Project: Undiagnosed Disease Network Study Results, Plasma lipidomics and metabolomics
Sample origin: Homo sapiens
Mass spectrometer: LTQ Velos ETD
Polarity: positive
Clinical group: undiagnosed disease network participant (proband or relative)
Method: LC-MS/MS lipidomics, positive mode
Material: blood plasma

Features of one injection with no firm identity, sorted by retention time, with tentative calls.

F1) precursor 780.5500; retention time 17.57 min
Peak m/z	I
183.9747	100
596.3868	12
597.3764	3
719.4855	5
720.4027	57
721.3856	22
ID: Tentative composition C44H79NO8P+. A better scan would help confirm this. Some main peaks are unassigned, so the spectrum may be mixed.

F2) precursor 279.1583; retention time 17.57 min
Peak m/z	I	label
149.0233	100	C8H5O3+ (C8H18O lost)
201.0463	5
219.0587	2
ID: Likely formula C16H22O4 ([M+H]+, ion C16H23O4+). Likely class: Benzene and substituted derivatives. A better scan would help confirm this.
Candidates for C16H22O4 [M+H]+, with the chance of each: Diisobutyl phthalate, CC(C)COC(=O)c1ccccc1C(=O)OCC(C)C, p=30%; Octyl hydrogen phthalate, CCCCCCCCOC(=O)c1ccccc1C(=O)O, p=5%; Dibutyl phthalate, CCCCOC(=O)c1ccccc1C(=O)OCCCC, p=5%; something else, p=60%

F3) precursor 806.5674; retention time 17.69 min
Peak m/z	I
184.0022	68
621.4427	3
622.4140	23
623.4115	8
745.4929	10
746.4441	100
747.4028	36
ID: Ion formula C46H81NO8P+; adduct and structure open. A better scan would help confirm this. Some main peaks are unassigned, so the spectrum may be mixed.

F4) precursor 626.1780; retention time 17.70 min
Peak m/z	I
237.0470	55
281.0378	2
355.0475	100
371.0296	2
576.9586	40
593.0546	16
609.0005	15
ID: Likely siloxane background ion. A better scan would help confirm this.

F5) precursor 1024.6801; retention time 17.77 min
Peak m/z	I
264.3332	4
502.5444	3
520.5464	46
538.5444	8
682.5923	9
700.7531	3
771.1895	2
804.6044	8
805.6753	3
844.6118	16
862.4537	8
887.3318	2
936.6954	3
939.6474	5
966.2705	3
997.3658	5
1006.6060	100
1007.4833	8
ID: Tentative composition C52H98NO18+. A better scan would help confirm this. Some main peaks are unassigned, so the spectrum may be mixed.

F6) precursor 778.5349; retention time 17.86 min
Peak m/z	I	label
146.9819	60	C2H5NaO4P+
184.0735	4
313.2742	4
463.2227	5	C23H37NaO6P+
573.4884	27	C37H65O4+
595.4706	100
719.4628	23	C39H69NaO8P+ (C3H9N lost)
778.5371	7	C42H78NNaO8P+ (precursor)
ID: Tentative composition C42H78NNaO8P+. Likely class: Glycerophospholipids.

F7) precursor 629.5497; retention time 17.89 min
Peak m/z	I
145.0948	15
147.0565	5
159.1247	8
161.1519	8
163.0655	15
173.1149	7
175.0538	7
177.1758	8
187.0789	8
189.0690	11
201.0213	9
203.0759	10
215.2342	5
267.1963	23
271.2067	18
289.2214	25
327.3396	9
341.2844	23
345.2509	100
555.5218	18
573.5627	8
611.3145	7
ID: Tentative composition C41H73O4+. A better scan would help confirm this. Some main peaks are unassigned, so the spectrum may be mixed.

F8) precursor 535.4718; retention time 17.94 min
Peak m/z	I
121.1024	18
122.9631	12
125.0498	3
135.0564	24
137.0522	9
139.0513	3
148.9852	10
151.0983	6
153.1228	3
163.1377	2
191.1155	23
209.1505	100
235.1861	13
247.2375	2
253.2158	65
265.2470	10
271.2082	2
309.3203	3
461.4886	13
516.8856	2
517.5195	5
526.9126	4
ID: Tentative composition C34H63O4+. A better scan would help confirm this. Some main peaks are unassigned, so the spectrum may be mixed.

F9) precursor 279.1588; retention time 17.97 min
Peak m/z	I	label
149.0233	100	C8H5O3+ (C8H18O lost)
229.9239	5
ID: Likely formula C16H22O4 ([M+H]+, ion C16H23O4+). Likely class: Benzene and substituted derivatives.
Candidates for C16H22O4 [M+H]+, with the chance of each: Dibutyl phthalate, CCCCOC(=O)c1ccccc1C(=O)OCCCC, p=27%; Diisobutyl phthalate, CC(C)COC(=O)c1ccccc1C(=O)OCC(C)C, p=6%; Octyl hydrogen phthalate, CCCCCCCCOC(=O)c1ccccc1C(=O)O, p=6%; something else, p=61%

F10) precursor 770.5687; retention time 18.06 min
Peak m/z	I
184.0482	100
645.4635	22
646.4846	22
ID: Tentative composition C43H81NO8P+. A better scan would help confirm this.

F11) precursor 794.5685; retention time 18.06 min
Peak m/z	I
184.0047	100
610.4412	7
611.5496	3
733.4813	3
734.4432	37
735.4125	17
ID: Tentative composition C45H81NO8P+. A better scan would help confirm this.

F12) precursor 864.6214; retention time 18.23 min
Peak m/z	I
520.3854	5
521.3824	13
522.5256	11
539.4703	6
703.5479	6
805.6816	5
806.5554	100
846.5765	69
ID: Tentative composition C46H88NO13+. What was isolated is the M+2 isotope of that ion.

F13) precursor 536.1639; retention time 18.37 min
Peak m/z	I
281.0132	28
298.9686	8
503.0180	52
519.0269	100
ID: Likely siloxane background ion. A better scan would help confirm this.

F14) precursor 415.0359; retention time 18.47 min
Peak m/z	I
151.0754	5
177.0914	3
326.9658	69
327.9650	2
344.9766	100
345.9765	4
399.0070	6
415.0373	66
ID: Likely inorganic or metal-containing ion.

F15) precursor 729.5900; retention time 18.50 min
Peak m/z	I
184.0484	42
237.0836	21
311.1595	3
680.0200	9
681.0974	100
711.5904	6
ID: Tentative composition C41H82N2O6P+. A better scan would help confirm this. Some main peaks are unassigned, so the spectrum may be mixed.

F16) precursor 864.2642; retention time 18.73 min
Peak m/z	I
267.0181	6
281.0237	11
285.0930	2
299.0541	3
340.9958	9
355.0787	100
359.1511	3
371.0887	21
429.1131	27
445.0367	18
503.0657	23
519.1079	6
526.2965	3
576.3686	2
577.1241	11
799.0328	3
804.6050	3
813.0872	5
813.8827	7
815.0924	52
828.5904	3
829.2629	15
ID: Likely siloxane background ion. A better scan would help confirm this.

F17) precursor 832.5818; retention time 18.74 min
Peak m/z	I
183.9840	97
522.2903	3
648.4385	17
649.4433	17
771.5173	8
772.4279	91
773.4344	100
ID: Tentative composition C48H83NO8P+. A better scan would help confirm this. Some main peaks are unassigned, so the spectrum may be mixed.

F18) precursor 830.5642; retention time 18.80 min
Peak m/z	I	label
146.9818	56	C2H5NaO4P+
339.2896	5	C21H39O3+
489.2384	3
515.2535	2
625.5193	22
647.5012	100
771.4946	14	C43H73NaO8P+ (C3H9N lost)
830.5680	3	C46H82NNaO8P+ (precursor)
ID: Likely formula C46H82NO8P ([M+Na]+, ion C46H82NNaO8P+). Likely class: Glycerophospholipids.

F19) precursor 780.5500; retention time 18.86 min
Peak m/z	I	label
114.1024	5
119.9394	6
129.8821	4
146.9817	71	C2H5NaO4P+
278.1590	6
333.9511	5
338.8092	5
446.0154	6
463.5248	6	C33H67+
471.3467	7
515.6650	6
559.5658	6
573.1730	6
575.5037	26	C37H67O4+
597.4849	100
721.4771	71	C39H71NaO8P+ (C3H9N lost)
751.1422	6
770.4946	6
780.5495	50	C42H80NNaO8P+ (precursor)
ID: Likely formula C42H80NO8P ([M+Na]+, ion C42H80NNaO8P+). Likely class: Glycerophospholipids.

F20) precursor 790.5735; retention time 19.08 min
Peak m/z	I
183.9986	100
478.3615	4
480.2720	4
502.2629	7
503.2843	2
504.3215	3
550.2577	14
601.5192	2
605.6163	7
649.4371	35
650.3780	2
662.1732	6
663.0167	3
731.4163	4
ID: Tentative composition C46H81NO7P+. A better scan would help confirm this.

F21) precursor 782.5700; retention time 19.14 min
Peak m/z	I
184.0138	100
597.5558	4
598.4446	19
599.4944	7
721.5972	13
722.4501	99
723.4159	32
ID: Tentative composition C44H81NO8P+. A better scan would help confirm this.

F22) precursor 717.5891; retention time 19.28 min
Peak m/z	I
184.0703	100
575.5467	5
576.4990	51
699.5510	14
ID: Tentative composition C40H82N2O6P+. A better scan would help confirm this.
